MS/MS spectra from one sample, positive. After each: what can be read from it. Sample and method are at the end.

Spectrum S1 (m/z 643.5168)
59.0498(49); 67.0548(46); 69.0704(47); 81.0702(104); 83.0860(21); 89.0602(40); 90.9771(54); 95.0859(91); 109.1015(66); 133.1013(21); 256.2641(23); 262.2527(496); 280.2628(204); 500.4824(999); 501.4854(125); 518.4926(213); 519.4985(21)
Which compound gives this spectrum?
Tentatively CCCCCCCCCC=CCCC=CC(O)C(COP(=O)(O)CCN)NC(=O)CCCCCCCCCCCCCCC or a related isomer (C36H71N2O5P, [M+H]+). Class: Sphingolipids. RT 52.7 min.
Fragment ions: 500.4824: C34H62NO+ loss of C2H10NO4P; 262.2527: C18H32N+; 109.1015: C8H13+; 95.0859: C7H11+; 81.0702: C6H9+; 69.0704: C5H9+; 67.0548: C5H7+; 59.0498: C3H7O+
Ranked candidates for C36H71N2O5P [M+H]+: CCCCCCCCCC=CCCC=CC(O)C(COP(=O)(O)CCN)NC(=O)CCCCCCCCCCCCCCC 38%; not listed 62%

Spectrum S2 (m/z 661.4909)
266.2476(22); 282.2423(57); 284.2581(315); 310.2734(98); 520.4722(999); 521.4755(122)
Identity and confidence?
Likely formula C35H69N2O7P ([M+H]+, ion C35H70N2O7P+). RT 52.8 min.
Fragment ions: 520.4722: C33H62NO3+ loss of C2H8NO4P

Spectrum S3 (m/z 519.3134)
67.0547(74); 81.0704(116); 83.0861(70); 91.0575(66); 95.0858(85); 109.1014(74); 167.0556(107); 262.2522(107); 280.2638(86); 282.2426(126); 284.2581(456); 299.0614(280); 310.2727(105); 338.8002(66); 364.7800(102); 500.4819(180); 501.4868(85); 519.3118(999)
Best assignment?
Reads as siloxane background ion. This scan alone may not settle the call. RT 52.8 min.

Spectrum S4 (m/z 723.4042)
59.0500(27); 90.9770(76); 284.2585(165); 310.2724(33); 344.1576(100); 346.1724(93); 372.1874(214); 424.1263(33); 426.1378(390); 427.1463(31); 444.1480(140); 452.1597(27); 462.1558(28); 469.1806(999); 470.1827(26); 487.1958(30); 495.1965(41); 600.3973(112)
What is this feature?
No confident formula. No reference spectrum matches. RT 52.8 min.

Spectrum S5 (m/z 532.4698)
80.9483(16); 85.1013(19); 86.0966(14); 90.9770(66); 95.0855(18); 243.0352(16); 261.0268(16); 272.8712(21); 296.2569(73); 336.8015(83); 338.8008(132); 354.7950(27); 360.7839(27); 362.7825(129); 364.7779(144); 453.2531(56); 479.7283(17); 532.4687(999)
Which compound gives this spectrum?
Ion formula C32H63NNaO3+; adduct and structure open. Another ion of the same compound would help confirm this. RT 52.9 min.

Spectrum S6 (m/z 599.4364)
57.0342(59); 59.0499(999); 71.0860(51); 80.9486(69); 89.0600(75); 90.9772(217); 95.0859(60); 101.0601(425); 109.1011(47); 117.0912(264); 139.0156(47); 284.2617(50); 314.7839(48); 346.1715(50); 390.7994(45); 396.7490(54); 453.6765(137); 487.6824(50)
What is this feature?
Tentatively CC(O)COC(C)COC(C)COC(C)COC(C)COCC(C)OCC(C)OCC(C)OCC(C)OCC(C)O or a related isomer (C30H62O11, [M+H]+). Class: Organooxygen compounds. RT 52.9 min.
Fragment ions: 117.0912: C6H13O2+; 109.1011: C8H13+; 101.0601: C5H9O2+; 95.0859: C7H11+; 89.0600: C4H9O2+; 71.0860: C5H11+; 59.0499: C3H7O+; 57.0342: C3H5O+
Ranked candidates for C30H62O11 [M+H]+: PPG (10), CC(O)COC(C)COC(C)COC(C)COC(C)COC(C)COC(C)COC(C)COC(C)COC(C)CO 30%; CC(O)COC(C)COC(C)COC(C)COC(C)COCC(C)OCC(C)OCC(C)OCC(C)OCC(C)O 13%; not listed 57%

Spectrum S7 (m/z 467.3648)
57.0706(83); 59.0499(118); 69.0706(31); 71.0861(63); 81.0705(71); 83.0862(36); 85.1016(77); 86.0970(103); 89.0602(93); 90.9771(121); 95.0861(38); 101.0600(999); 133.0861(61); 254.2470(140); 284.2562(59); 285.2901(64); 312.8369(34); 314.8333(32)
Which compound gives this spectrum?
Small ions: 133.0861 C6H13O3+, 101.0600 C5H9O2+, 89.0602 C4H9O2+, 86.0970 C5H12N+, 85.1016 C6H13+, 81.0705 C6H9+, 71.0861 C5H11+. No confident formula. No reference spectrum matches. RT 52.9 min.

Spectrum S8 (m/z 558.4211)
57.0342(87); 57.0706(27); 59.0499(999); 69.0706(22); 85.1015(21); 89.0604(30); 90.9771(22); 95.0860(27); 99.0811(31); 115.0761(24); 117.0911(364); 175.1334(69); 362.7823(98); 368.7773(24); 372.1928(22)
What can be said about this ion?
Tentatively PPG (9), CC(O)COC(C)COC(C)COC(C)COC(C)COC(C)COC(C)COC(C)COC(C)CO (C27H56O10, [M+NH4]+). Class: Organooxygen compounds. RT 52.9 min.
Fragment ions: 175.1334: C9H19O3+; 117.0911: C6H13O2+; 59.0499: C3H7O+; 57.0342: C3H5O+
Ranked candidates for C27H56O10 [M+NH4]+: PPG (9), CC(O)COC(C)COC(C)COC(C)COC(C)COC(C)COC(C)COC(C)COC(C)CO 58%; not listed 42%

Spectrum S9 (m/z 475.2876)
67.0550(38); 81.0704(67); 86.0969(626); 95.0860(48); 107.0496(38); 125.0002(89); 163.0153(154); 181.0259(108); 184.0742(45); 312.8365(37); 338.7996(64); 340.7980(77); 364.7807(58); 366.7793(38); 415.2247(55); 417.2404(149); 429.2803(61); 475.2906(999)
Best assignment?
Small ions: 107.0496 C7H7O+, 95.0860 C7H11+, 86.0969 C5H12N+, 81.0704 C6H9+. No confident formula. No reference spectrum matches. RT 53.0 min.

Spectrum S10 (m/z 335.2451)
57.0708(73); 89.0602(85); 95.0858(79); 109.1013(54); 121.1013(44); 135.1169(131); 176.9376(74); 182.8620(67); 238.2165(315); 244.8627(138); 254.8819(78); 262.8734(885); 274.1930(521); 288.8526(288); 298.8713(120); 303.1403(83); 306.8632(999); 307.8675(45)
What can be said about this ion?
Small ions: 135.1169 C10H15+, 109.1013 C8H13+, 95.0858 C7H11+, 89.0602 C4H9O2+. No confident formula. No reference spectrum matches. RT 53.0 min.

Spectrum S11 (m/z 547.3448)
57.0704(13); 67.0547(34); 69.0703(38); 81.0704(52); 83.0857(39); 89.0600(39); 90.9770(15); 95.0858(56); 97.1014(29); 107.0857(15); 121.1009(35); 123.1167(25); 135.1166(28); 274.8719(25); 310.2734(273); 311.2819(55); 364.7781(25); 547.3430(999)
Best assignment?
Small ions: 123.1167 C9H15+, 107.0857 C8H11+, 97.1014 C7H13+, 95.0858 C7H11+, 89.0600 C4H9O2+, 83.0857 C6H11+, 81.0704 C6H9+, 69.0703 C5H9+, 67.0547 C5H7+. No confident formula. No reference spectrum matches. RT 53.0 min.

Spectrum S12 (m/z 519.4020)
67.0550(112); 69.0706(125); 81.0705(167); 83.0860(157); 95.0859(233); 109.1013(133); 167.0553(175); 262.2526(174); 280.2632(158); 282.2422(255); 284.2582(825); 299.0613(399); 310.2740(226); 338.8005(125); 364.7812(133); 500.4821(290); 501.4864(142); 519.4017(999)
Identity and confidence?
Small ions: 109.1013 C8H13+, 95.0859 C7H11+, 83.0860 C6H11+, 81.0705 C6H9+, 69.0706 C5H9+. No confident formula. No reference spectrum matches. RT 53.3 min.

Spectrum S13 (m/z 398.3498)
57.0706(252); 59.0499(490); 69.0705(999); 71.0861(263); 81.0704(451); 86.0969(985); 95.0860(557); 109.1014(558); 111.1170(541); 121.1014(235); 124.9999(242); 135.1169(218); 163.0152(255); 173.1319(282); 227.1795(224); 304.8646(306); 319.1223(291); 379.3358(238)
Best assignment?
Small ions: 135.1169 C10H15+, 121.1014 C9H13+, 111.1170 C8H15+, 109.1014 C8H13+, 95.0860 C7H11+, 86.0969 C5H12N+, 81.0704 C6H9+, 71.0861 C5H11+, 69.0705 C5H9+. No confident formula. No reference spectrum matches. RT 53.3 min.

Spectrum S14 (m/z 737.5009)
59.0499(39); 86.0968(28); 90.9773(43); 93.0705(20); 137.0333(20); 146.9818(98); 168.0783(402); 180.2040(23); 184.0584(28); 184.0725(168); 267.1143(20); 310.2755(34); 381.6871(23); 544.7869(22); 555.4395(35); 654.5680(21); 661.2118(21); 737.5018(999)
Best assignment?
Small ions: 93.0705 C7H9+, 86.0968 C5H12N+. No confident formula. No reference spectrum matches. RT 53.3 min.

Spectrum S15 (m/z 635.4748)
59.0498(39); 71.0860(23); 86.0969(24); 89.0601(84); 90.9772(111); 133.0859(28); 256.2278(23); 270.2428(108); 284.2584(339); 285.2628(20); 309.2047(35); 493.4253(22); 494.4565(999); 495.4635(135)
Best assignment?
Likely the lipid PE-Cer 31:1;O3 (C33H67N2O7P, [M+H]+). RT 53.3 min.
Fragment ions: 494.4565: C31H60NO3+ loss of C2H8NO4P; 284.2584: C17H34NO2+; 270.2428: C16H32NO2+

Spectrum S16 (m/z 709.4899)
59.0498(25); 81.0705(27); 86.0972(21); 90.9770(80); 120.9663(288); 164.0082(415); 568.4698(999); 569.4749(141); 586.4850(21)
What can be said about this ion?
Likely formula C37H71N2O7P ([M+Na]+, ion C37H71N2NaO7P+). Class: Organic phosphoric acids and derivatives. RT 53.3 min.
Fragment ions: 568.4698: C35H63NNaO3+ loss of C2H8NO4P; 164.0082: C2H8NNaO4P+

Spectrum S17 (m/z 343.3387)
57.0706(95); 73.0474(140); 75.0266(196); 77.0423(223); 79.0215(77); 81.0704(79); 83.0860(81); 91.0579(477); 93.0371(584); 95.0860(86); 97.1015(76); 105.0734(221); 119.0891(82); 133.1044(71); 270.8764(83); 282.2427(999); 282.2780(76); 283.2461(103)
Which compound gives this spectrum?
Small ions: 97.1015 C7H13+, 95.0860 C7H11+, 83.0860 C6H11+, 81.0704 C6H9+. No confident formula. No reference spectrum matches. RT 53.3 min.

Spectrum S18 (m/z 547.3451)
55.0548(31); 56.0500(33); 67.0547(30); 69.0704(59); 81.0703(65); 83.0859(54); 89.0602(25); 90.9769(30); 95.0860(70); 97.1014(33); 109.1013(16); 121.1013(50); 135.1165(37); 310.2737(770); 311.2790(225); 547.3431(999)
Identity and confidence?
Small ions: 121.1013 C9H13+, 95.0860 C7H11+, 83.0859 C6H11+, 81.0703 C6H9+, 69.0704 C5H9+. No confident formula. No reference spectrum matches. RT 53.3 min.

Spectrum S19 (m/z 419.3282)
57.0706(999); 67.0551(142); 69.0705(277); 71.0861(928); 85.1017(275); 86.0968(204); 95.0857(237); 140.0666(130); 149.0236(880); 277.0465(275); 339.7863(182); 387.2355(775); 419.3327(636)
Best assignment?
Small ions: 95.0857 C7H11+, 86.0968 C5H12N+, 85.1017 C6H13+, 71.0861 C5H11+, 69.0705 C5H9+. Commonly read as 86.0968 (leucine or isoleucine immonium), though other structures fit. No confident formula. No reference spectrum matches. RT 53.4 min.

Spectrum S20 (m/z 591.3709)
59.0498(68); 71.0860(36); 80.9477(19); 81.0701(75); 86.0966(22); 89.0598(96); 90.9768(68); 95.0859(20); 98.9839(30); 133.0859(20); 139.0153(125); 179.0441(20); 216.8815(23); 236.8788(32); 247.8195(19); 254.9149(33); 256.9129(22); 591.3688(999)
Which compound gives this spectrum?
Small ions: 133.0859 C6H13O3+, 95.0859 C7H11+, 89.0598 C4H9O2+, 86.0966 C5H12N+, 81.0701 C6H9+, 71.0860 C5H11+, 59.0498 C3H7O+. Commonly read as 133.0859 (polyethylene glycol unit), 89.0598 (polyethylene glycol unit), 86.0966 (leucine or isoleucine immonium), though other structures fit. No confident formula. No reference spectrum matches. RT 53.4 min.

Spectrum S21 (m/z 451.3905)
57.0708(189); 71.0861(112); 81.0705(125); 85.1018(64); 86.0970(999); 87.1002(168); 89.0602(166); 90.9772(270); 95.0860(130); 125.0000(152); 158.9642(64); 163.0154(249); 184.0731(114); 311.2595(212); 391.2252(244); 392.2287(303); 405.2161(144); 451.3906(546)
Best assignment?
Small ions: 95.0860 C7H11+, 89.0602 C4H9O2+, 86.0970 C5H12N+, 85.1018 C6H13+, 81.0705 C6H9+, 71.0861 C5H11+. Commonly read as 89.0602 (polyethylene glycol unit), though other structures fit. No confident formula. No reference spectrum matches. RT 53.4 min.

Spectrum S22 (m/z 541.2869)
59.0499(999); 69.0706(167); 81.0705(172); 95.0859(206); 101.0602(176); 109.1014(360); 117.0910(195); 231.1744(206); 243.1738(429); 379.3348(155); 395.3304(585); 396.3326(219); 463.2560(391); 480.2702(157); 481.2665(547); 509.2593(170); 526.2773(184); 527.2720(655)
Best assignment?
Neutral losses: C2H4O2 to 481.2665. Small ions: 117.0910 C6H13O2+, 109.1014 C8H13+, 101.0602 C5H9O2+, 95.0859 C7H11+, 81.0705 C6H9+, 69.0706 C5H9+. No confident formula. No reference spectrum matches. RT 53.4 min.

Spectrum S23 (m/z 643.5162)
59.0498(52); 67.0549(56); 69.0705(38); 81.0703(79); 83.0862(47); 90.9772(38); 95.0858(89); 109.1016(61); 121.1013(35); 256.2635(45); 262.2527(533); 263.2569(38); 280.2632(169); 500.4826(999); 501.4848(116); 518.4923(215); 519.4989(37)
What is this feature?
Tentatively CCCCCCCCCC=CCCC=CC(O)C(COP(=O)(O)CCN)NC(=O)CCCCCCCCCCCCCCC or a related isomer (C36H71N2O5P, [M+H]+). Class: Sphingolipids. RT 53.5 min.
Fragment ions: 500.4826: C34H62NO+ loss of C2H10NO4P; 262.2527: C18H32N+; 256.2635: C16H34NO+; 109.1016: C8H13+; 95.0858: C7H11+; 83.0862: C6H11+; 81.0703: C6H9+; 67.0549: C5H7+; 59.0498: C3H7O+
Ranked candidates for C36H71N2O5P [M+H]+: CCCCCCCCCC=CCCC=CC(O)C(COP(=O)(O)CCN)NC(=O)CCCCCCCCCCCCCCC 38%; not listed 62%

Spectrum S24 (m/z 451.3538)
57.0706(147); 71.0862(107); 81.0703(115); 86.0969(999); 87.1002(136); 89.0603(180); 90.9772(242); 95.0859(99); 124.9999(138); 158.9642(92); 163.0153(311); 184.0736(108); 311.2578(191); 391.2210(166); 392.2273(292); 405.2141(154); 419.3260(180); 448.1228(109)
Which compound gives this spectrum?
Small ions: 95.0859 C7H11+, 89.0603 C4H9O2+, 86.0969 C5H12N+, 81.0703 C6H9+, 71.0862 C5H11+. Commonly read as 89.0603 (polyethylene glycol unit), though other structures fit. No confident formula. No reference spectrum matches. RT 53.5 min.

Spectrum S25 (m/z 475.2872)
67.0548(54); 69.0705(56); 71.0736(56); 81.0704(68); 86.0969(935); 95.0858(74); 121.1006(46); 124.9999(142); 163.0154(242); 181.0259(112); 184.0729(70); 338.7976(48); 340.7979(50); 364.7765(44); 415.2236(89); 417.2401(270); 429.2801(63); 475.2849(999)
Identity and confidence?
Small ions: 95.0858 C7H11+, 86.0969 C5H12N+, 81.0704 C6H9+, 69.0705 C5H9+, 67.0548 C5H7+. No confident formula. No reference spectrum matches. RT 53.5 min.

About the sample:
Source: Bathymodiolus brooksi
MS platform: Q Exactive
Preparation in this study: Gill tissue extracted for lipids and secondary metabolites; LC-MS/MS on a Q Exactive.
Sample metadata: material: gill tissue
Title: Bathymodiolus comp
